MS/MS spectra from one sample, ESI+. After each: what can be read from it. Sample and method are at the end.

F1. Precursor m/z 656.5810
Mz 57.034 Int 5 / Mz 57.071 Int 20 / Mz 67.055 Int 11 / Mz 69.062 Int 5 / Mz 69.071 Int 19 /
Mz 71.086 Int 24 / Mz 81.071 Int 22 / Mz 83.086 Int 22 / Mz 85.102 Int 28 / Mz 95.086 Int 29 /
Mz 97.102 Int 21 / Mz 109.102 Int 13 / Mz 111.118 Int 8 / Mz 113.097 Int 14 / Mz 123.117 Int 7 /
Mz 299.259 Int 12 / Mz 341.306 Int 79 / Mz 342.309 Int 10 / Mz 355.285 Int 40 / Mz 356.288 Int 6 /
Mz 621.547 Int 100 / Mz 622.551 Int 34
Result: Tentative composition C39H78NO6+. RT = 12.9 min.
Peak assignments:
57.034 C3H5O+
57.071 C4H9+
67.055 C5H7+
69.071 C5H9+
71.086 C5H11+
81.071 C6H9+
83.086 C6H11+
85.102 C6H13+
95.086 C7H11+
97.102 C7H13+
109.102 C8H13+
111.118 C8H15+
113.097 C7H13O+
123.117 C9H15+
299.259 C18H35O3+
341.306 C21H41O3+
355.285 C21H39O4+
621.547 C39H73O5+ (H2O + NH3 lost)

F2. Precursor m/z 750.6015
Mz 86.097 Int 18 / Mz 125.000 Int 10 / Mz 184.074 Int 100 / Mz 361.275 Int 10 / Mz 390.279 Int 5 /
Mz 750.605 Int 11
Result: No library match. Candidate ion formulas, none certain: C41H85NO8P+ (94% of fragment height). The first would be C41H84NO8P as [M+H]+. Assuming C41H85NO8P+: fragments: 390.279 C20H41NO4P+, 361.275 C23H37O3+, 125.000 C2H6O4P+, 86.097 C5H12N+. RT = 12.9 min

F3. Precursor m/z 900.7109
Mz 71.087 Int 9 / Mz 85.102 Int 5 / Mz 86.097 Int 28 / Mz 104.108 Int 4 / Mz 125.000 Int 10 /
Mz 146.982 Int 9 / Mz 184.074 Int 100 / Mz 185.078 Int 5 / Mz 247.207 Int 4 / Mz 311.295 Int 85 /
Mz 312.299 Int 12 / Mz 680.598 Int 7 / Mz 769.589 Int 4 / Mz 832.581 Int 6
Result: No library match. Formula: undetermined. Fragments with one fitting formula: 86.097 C5H12N+, 85.102 C6H13+, 71.087 C5H11+. RT = 12.7 min

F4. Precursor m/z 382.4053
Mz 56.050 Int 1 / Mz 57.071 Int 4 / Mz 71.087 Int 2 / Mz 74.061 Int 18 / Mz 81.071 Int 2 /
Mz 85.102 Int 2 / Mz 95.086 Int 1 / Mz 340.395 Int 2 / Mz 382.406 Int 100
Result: [M+H]+ of C25H51NO; a weak lead is N-docosyl-N-methylacetamide, CCCCCCCCCCCCCCCCCCCCCCN(C)C(C)=O or something close to it. Class: Carboxylic acids and derivatives. RT = 12.7 min.
Chance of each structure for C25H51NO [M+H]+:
N-docosyl-N-methylacetamide, CCCCCCCCCCCCCCCCCCCCCCN(C)C(C)=O, p=0.69
other, p=0.31
Peak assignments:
56.050 C3H6N+
57.071 C4H9+
71.087 C5H11+
74.061 C3H8NO+
81.071 C6H9+
85.102 C6H13+
95.086 C7H11+
340.395 C23H50N+ (C2H2O lost)
382.406 C25H52NO+ (precursor)

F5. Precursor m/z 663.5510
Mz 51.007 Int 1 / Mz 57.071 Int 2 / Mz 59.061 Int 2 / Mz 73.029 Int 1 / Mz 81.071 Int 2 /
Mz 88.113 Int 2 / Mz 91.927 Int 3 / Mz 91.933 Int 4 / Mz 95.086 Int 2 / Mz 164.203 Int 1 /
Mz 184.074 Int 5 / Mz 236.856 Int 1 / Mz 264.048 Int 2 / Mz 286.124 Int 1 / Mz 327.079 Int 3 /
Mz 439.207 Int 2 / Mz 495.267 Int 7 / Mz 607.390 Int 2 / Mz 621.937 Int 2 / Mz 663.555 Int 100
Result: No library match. Formula: undetermined. Fragments with one fitting formula: 95.086 C7H11+, 88.113 C5H14N+, 81.071 C6H9+, 73.029 C3H5O2+, 59.061 C2H7N2+, 57.071 C4H9+. RT = 12.8 min

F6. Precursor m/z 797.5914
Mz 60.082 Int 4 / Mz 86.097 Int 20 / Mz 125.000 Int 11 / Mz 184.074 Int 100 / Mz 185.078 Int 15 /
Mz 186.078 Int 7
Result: Tentative composition C45H83NO8P+. RT = 12.8 min

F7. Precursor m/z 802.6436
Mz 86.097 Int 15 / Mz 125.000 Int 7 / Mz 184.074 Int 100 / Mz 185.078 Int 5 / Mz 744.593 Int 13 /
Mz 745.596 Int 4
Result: Tentatively the lipid SM 39:3;O3 (C44H85N2O7P, [M+NH4]+). RT = 12.8 min.
Peak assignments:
86.097 C5H12N+
125.000 C2H6O4P+
744.593 C42H83NO7P+ (C2H6N2 lost)

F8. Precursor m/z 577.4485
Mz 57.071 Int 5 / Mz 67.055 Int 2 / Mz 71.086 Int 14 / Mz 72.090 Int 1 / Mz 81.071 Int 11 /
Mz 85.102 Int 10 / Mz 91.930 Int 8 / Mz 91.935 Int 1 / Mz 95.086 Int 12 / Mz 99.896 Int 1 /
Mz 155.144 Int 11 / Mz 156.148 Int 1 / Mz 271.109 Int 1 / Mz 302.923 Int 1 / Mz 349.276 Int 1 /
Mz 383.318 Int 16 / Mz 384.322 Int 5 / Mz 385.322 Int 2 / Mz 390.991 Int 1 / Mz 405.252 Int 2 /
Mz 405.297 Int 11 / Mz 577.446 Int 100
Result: Tentative composition C33H62NaO6+. RT = 13.0 min.
Peak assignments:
57.071 C4H9+
67.055 C5H7+
71.086 C5H11+
81.071 C6H9+
85.102 C6H13+
95.086 C7H11+
155.144 C10H19O+
349.276 C22H37O3+
577.446 C33H62NaO6+ (precursor)

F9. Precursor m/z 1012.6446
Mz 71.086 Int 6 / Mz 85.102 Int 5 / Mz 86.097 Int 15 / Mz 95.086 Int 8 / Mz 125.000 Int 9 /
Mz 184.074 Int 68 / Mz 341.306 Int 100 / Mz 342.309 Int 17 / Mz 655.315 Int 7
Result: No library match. Formula: undetermined. Fragments with one fitting formula: 95.086 C7H11+, 86.097 C5H12N+, 85.102 C6H13+, 71.086 C5H11+. RT = 12.9 min

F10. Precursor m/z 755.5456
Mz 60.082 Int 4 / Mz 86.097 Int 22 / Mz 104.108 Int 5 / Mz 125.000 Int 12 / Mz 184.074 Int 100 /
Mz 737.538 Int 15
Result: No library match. Formula: undetermined. Precursor loses H2O to 737.538. Fragments with one fitting formula: 86.097 C5H12N+. RT = 12.8 min

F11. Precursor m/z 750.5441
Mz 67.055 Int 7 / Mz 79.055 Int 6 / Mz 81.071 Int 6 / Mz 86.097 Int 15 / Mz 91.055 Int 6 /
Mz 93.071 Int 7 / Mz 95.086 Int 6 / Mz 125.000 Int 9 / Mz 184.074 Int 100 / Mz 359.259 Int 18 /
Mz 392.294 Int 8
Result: Tentative composition C43H77NO7P+. Class: Glycerophospholipids. RT = 13.0 min.
Peak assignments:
67.055 C5H7+
79.055 C6H7+
81.071 C6H9+
86.097 C5H12N+
91.055 C7H7+
93.071 C7H9+
95.086 C7H11+
125.000 C2H6O4P+
359.259 C23H35O3+
392.294 C20H43NO4P+

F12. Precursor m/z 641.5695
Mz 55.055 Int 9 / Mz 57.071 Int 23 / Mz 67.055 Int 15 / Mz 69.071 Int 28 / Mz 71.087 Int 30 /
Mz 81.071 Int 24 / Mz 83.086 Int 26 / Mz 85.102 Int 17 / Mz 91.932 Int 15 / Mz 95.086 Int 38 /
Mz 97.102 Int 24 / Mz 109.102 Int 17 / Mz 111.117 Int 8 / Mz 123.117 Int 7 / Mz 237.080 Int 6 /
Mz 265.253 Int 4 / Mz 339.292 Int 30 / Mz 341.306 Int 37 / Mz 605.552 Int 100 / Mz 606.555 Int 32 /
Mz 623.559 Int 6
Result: Tentative composition C39H77O6+. RT = 12.8 min.
Peak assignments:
55.055 C4H7+
57.071 C4H9+
67.055 C5H7+
69.071 C5H9+
71.087 C5H11+
81.071 C6H9+
83.086 C6H11+
85.102 C6H13+
95.086 C7H11+
97.102 C7H13+
109.102 C8H13+
111.117 C8H15+
123.117 C9H15+
265.253 C18H33O+
339.292 C21H39O3+
341.306 C21H41O3+
605.552 C39H73O4+ (2 H2O lost)

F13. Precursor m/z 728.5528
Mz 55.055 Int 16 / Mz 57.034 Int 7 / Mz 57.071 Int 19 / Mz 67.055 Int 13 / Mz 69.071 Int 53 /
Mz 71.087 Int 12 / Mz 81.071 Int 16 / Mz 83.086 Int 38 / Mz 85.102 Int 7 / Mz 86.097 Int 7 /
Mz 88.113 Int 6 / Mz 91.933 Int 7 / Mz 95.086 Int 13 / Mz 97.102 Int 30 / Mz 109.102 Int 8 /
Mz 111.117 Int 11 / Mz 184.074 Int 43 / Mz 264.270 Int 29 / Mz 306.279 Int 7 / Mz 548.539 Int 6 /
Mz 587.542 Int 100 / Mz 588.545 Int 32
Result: Tentative composition C39H80NNaO7P+. Another ion of the same compound would help confirm this. RT = 13.0 min.
Peak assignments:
55.055 C4H7+
57.034 C3H5O+
57.071 C4H9+
67.055 C5H7+
69.071 C5H9+
71.087 C5H11+
81.071 C6H9+
83.086 C6H11+
85.102 C6H13+
86.097 C5H12N+
88.113 C5H14N+
95.086 C7H11+
97.102 C7H13+
109.102 C8H13+
111.117 C8H15+
587.542 C37H72NaO3+

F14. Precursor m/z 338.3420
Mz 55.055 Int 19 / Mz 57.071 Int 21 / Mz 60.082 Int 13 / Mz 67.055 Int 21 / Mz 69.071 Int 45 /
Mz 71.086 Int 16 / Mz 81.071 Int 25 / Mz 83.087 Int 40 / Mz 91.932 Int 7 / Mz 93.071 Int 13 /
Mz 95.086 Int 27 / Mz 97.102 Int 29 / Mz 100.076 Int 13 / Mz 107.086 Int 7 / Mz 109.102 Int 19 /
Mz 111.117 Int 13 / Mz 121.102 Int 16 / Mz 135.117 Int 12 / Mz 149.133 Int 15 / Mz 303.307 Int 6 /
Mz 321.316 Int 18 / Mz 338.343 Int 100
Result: C22H44NO+; most likely C22H43NO as [M+H]+. No structure assigned. Class: Fatty Acyls. RT = 12.8 min.
Peak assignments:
55.055 C4H7+
57.071 C4H9+
60.082 C3H10N+
67.055 C5H7+
69.071 C5H9+
71.086 C5H11+
81.071 C6H9+
83.087 C6H11+
93.071 C7H9+
95.086 C7H11+
97.102 C7H13+
100.076 C5H10NO+
107.086 C8H11+
109.102 C8H13+
111.117 C8H15+
121.102 C9H13+
135.117 C10H15+
149.133 C11H17+
303.307 C22H39+ (H2O + NH3 lost)
321.316 C22H41O+ (NH3 lost)
338.343 C22H44NO+ (precursor)

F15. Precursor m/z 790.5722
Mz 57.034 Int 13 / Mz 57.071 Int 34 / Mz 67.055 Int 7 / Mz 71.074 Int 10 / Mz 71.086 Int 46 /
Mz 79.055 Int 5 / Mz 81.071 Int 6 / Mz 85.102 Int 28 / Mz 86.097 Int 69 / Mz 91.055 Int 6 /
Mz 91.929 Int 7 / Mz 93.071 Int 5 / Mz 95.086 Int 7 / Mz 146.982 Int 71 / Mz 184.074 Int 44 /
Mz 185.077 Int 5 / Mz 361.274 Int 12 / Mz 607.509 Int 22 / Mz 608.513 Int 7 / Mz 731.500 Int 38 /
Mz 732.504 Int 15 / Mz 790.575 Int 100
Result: Tentatively the lipid PC O-36:4 (C44H82NO7P, [M+Na]+). RT = 12.8 min.
Peak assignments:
57.034 C3H5O+
57.071 C4H9+
67.055 C5H7+
71.086 C5H11+
79.055 C6H7+
81.071 C6H9+
85.102 C6H13+
86.097 C5H12N+
91.055 C7H7+
93.071 C7H9+
95.086 C7H11+
146.982 C2H5NaO4P+
731.500 C41H73NaO7P+ (C3H9N lost)
790.575 C44H82NNaO7P+ (precursor)

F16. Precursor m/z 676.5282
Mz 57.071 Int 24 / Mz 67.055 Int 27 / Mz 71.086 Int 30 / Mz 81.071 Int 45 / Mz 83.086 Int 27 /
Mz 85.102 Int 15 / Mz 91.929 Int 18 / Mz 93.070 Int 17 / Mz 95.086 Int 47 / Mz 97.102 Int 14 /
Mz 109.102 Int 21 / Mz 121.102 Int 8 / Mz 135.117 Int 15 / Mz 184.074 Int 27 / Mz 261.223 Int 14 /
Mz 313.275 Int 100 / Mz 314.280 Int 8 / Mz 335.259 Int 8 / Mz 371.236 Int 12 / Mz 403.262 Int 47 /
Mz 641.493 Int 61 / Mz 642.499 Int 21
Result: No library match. Candidate ion formulas, none certain: C37H75NO7P+ (96% of fragment height). The first would be C37H74NO7P as [M+H]+. Assuming C37H75NO7P+: assigned ions: 641.493 C37H70O6P+, 403.262 C21H40O5P+, 371.236 C20H36O4P+, 335.259 C21H35O3+, 313.275 C19H37O3+, 261.223 C18H29O+, 135.117 C10H15+, 121.102 C9H13+, 109.102 C8H13+, 97.102 C7H13+, 95.086 C7H11+, 93.070 C7H9+, 85.102 C6H13+, 83.086 C6H11+, 81.071 C6H9+, 71.086 C5H11+, 67.055 C5H7+, 57.071 C4H9+. Precursor loses H2O + NH3 to 641.493. RT = 12.8 min

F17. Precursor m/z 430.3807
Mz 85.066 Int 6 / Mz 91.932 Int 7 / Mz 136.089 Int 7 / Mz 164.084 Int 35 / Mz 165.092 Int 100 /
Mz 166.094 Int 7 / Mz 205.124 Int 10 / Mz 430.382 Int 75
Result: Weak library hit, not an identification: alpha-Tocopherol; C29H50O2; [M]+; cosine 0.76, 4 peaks. Candidate ion formulas, none certain: C27H48N3O+ (84% of fragment height). RT = 12.8 min

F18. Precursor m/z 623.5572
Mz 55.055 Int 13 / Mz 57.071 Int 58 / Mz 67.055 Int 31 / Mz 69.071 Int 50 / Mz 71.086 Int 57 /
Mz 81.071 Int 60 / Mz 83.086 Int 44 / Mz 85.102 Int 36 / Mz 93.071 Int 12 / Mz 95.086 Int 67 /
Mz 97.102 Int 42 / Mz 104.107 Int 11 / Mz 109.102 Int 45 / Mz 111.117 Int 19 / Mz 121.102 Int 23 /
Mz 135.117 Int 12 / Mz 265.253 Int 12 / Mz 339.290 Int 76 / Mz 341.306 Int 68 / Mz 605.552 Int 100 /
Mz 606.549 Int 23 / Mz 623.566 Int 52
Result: C39H75O5+; most likely C39H74O5 as [M+H]+. No structure assigned. Class: Glycerolipids. RT = 12.8 min.
Peak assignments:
55.055 C4H7+
57.071 C4H9+
67.055 C5H7+
69.071 C5H9+
71.086 C5H11+
81.071 C6H9+
83.086 C6H11+
85.102 C6H13+
93.071 C7H9+
95.086 C7H11+
97.102 C7H13+
109.102 C8H13+
111.117 C8H15+
121.102 C9H13+
135.117 C10H15+
265.253 C18H33O+
339.290 C21H39O3+
341.306 C21H41O3+
605.552 C39H73O4+ (H2O lost)
623.566 C39H75O5+ (precursor)

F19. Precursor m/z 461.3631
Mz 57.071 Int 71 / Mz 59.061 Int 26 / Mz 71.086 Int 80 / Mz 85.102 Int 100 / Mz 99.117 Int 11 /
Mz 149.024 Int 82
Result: [M+H]+ of C29H48O4; a weak lead is CC(C)CCCCCCCCOC(=O)c1ccccc1C(=O)OCCCCCCCC(C)C or something close to it. Class: Benzene and substituted derivatives. RT = 12.8 min.
Chance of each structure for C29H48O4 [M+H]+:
CC(C)CCCCCCCCOC(=O)c1ccccc1C(=O)OCCCCCCCC(C)C, p=0.11
1-O-decyl 2-O-undecyl benzene-1,2-dicarboxylate, CCCCCCCCCCCOC(=O)c1ccccc1C(=O)OCCCCCCCCCC, p=0.08
CC(C)CCCCCCCCCCOC(=O)c1ccccc1C(=O)OCCCCCC(C)C, p=0.05
1-O-decyl 2-O-(9-methyldecyl) benzene-1,2-dicarboxylate, CCCCCCCCCCOC(=O)c1ccccc1C(=O)OCCCCCCCCC(C)C, p=0.04
2-O-(8-methylnonyl) 1-O-undecyl benzene-1,2-dicarboxylate, CCCCCCCCCCCOC(=O)c1ccccc1C(=O)OCCCCCCCC(C)C, p=0.03
other, p=0.69
Peak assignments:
57.071 C4H9+
71.086 C5H11+
85.102 C6H13+
99.117 C7H15+
149.024 C8H5O3+

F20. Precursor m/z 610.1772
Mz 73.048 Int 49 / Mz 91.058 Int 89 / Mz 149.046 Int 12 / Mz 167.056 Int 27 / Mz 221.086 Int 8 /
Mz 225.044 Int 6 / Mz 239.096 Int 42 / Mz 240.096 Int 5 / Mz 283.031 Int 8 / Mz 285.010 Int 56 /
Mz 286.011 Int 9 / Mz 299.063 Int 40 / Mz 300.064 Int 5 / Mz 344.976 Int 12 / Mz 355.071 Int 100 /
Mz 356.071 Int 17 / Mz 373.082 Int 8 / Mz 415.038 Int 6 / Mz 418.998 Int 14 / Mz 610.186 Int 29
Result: Likely siloxane background ion. RT = 12.9 min

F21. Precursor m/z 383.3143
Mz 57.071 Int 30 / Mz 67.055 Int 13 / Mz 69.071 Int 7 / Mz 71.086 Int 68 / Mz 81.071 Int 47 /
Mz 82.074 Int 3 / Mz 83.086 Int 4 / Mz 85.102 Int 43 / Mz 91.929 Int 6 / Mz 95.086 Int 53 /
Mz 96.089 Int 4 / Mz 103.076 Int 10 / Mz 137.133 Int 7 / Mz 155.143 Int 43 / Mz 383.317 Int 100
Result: Tentative composition C23H43O4+. RT = 12.9 min.
Peak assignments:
57.071 C4H9+
67.055 C5H7+
69.071 C5H9+
71.086 C5H11+
81.071 C6H9+
83.086 C6H11+
85.102 C6H13+
95.086 C7H11+
103.076 C5H11O2+
137.133 C10H17+
155.143 C10H19O+
383.317 C23H43O4+ (precursor)

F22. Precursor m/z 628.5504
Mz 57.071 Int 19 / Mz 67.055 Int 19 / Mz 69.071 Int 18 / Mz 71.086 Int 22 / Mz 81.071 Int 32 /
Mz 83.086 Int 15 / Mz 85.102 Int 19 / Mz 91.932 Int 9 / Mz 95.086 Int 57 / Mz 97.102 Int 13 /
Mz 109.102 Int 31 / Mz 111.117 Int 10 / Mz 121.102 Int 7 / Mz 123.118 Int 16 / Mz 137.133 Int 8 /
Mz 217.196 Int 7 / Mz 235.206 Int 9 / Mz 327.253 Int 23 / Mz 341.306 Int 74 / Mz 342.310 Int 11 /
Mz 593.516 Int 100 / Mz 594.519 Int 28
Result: Tentative composition C37H74NO6+. RT = 12.7 min.
Peak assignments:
57.071 C4H9+
67.055 C5H7+
69.071 C5H9+
71.086 C5H11+
81.071 C6H9+
83.086 C6H11+
85.102 C6H13+
95.086 C7H11+
97.102 C7H13+
109.102 C8H13+
111.117 C8H15+
121.102 C9H13+
123.118 C9H15+
137.133 C10H17+
217.196 C16H25+
235.206 C16H27O+
327.253 C19H35O4+
341.306 C21H41O3+
593.516 C37H69O5+ (H2O + NH3 lost)

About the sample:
Organism or sample type: Homo sapiens
MS platform: Q-Exactive
Study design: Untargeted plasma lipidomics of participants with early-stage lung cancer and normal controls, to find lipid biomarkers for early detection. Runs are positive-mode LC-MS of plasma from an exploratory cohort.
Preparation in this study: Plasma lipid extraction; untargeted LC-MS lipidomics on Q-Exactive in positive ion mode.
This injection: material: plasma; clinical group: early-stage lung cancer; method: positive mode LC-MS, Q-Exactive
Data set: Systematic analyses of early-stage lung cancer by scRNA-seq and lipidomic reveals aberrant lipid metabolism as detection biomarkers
